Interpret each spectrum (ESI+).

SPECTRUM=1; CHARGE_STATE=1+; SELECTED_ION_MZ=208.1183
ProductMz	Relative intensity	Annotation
59.0496	6196	C3H7O+
81.0701	5669	C6H9+
89.0598	4065	C4H9O2+
103.0755	4895	C5H11O2+
127.0756	7427	C7H11O2+
145.0862	5146	C7H13O3+
149.0963	3755
151.0755	3552
155.1068	10000
173.0814	3262	C8H13O4+
//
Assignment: The ion is C8H18NO5+. Elutes at 84 s.

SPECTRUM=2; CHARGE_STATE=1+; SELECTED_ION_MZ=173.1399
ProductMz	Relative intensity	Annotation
57.0339	2859	C3H5O+
72.0810	10000	C4H10N+
86.0965	3579	C5H12N+
87.0441	2335
114.0915	2693	C6H12NO+
118.0863	6685
128.0708	5479
129.1024	8442	C6H13N2O+
156.0656	4224
173.1400	2087	C7H17N4O+ (precursor)
//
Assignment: Tentative composition C7H17N4O+. Elutes at 21 s.
Possible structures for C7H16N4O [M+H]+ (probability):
  0.18 Acetylagmatine, CC(=O)NCCCCNC(=N)N
  0.82 something else

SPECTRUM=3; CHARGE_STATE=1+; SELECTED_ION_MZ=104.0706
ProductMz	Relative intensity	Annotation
56.0499	1468	C3H6N+
58.0656	690	C3H8N+
60.0812	1664	C3H10N+
61.0110	3275
62.0604	10000	C2H8NO+
63.0637	262
86.0601	3420	C4H8NO+
87.0041	243
87.0441	706	C4H7O2+
104.0707	729	C4H10NO2+ (precursor)
//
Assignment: [M+H]+ of C4H9NO2, probably N-(2-Hydroxyethyl)acetamide, CC(=O)NCCO. Elutes at 20 s.
Possible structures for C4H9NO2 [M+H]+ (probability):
  0.72 N-(2-Hydroxyethyl)acetamide, CC(=O)NCCO
  0.04 2-aminoethyl Acetate, CC(=O)OCCN
  0.24 something else

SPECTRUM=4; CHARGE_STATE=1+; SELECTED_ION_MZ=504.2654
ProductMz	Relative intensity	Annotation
72.0812	677
85.0285	2576	C4H5O2+
97.0285	1801	C5H5O2+
101.0598	1869	C5H9O2+
113.0598	2183	C6H9O2+
143.0705	10000	C7H11O3+
144.0743	751
155.0708	809	C8H11O3+
161.0809	1658	C7H13O4+
185.0813	2357	C9H13O4+
//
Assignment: C20H42NO13+; most likely C20H38O13 as [M+NH4]+. No structure assigned. Elutes at 28 s.

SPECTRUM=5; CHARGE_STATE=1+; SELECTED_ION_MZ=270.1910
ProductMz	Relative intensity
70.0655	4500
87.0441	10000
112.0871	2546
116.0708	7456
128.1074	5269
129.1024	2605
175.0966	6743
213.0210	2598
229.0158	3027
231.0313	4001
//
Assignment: Small ions: 129.1024 C6H13N2O+, 112.0871 C5H10N3+, 70.0655 C4H8N+. Possible markers: 70.0655 (proline immonium). Formula: undetermined. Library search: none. Elutes at 41 s.

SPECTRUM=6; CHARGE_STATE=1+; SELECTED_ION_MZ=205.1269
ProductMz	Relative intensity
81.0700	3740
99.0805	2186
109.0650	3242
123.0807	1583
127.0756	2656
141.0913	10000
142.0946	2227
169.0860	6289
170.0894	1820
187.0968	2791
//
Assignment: C9H18NO4+; most likely C9H14O4 as [M+NH4]+. No structure assigned. The selected precursor is its M+1 isotope peak. Elutes at 50 s.

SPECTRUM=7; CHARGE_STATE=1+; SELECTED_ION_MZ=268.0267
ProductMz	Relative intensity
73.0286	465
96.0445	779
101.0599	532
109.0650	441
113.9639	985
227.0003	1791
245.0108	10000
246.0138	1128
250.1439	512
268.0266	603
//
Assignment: Small ions: 96.0445 C5H6NO+. Formula: undetermined. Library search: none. Elutes at 90 s.

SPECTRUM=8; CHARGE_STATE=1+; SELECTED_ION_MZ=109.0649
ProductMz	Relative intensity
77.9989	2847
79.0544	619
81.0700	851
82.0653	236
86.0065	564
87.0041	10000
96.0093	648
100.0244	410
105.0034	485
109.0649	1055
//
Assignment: The ion is C7H9O+. This ion alone may not settle the call. Some main peaks are unassigned, so the spectrum may be mixed. Elutes at 45 s.

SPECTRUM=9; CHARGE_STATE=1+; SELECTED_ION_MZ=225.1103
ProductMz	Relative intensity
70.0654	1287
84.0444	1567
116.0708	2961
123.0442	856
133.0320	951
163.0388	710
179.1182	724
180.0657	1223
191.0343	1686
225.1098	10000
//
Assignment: Small ions: 116.0708 C5H10NO2+, 70.0654 C4H8N+. Possible markers: 70.0654 (proline immonium). Formula: undetermined. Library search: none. Elutes at 42 s.

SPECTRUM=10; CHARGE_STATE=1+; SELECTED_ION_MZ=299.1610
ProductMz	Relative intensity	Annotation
70.0655	1086	C4H8N+
84.0809	1141	C5H10N+
87.0442	3755	C4H7O2+
89.0598	5728	C4H9O2+
133.0863	3423	C6H13O3+
177.1125	1098	C8H17O4+
183.0519	988	C8H9NO4+•
281.1495	3157	C14H21N2O4+
283.1770	1967
299.1604	10000	C14H23N2O5+ (precursor)
//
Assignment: Tentative composition C14H23N2O5+. This ion alone may not settle the call. Elutes at 79 s.

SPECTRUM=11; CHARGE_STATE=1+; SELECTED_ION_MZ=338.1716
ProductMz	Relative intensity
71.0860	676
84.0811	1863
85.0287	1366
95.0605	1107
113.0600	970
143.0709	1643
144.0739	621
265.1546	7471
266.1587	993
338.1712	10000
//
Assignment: Small ions: 143.0709 C7H11O3+, 113.0600 C6H9O2+, 95.0605 C5H7N2+, 85.0287 C4H5O2+, 84.0811 C5H10N+, 71.0860 C5H11+. Possible markers: 84.0811 (lysine or pipecolate immonium). Tentative formulas, best first: C16H24N3O5+ 0.11. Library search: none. Elutes at 86 s.

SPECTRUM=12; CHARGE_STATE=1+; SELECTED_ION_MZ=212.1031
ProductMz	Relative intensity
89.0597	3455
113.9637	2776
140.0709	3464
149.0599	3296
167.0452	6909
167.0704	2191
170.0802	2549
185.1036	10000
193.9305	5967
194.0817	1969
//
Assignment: Tentative composition C9H14N3O3+. This ion alone may not settle the call. Elutes at 44 s.

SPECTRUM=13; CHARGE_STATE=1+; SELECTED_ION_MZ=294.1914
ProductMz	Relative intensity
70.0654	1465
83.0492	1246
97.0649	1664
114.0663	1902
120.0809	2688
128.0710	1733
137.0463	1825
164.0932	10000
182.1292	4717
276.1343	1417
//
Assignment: Tentative composition C13H28NO6+. This ion alone may not settle the call. Elutes at 62 s.

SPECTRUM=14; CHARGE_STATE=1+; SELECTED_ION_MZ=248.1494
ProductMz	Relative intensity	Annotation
56.0499	4089	C3H6N+
70.0654	3833	C4H8N+
86.0965	4714	C5H12N+
104.0529	10000
116.0708	3567	C5H10NO2+
134.0815	8828	C5H12NO3+
158.1176	3120	C8H16NO2+
201.1241	3103
230.1384	4905	C11H20NO4+
248.1489	4231	C11H22NO5+ (precursor)
//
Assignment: Tentative composition C11H22NO5+. Elutes at 40 s.

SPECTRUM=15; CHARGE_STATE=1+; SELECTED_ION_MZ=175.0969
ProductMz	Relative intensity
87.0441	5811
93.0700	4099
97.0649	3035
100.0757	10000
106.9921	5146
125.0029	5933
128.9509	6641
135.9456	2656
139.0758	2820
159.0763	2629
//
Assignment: Losses from the precursor: 2 H2O to 139.0758. Small ions: 159.0763 C6H11N2O3+, 100.0757 C5H10NO+, 97.0649 C6H9O+, 87.0441 C4H7O2+. Formula: undetermined. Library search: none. Elutes at 57 s.

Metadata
Organism or sample type: Homo sapiens
MS platform: Q Exactive
Study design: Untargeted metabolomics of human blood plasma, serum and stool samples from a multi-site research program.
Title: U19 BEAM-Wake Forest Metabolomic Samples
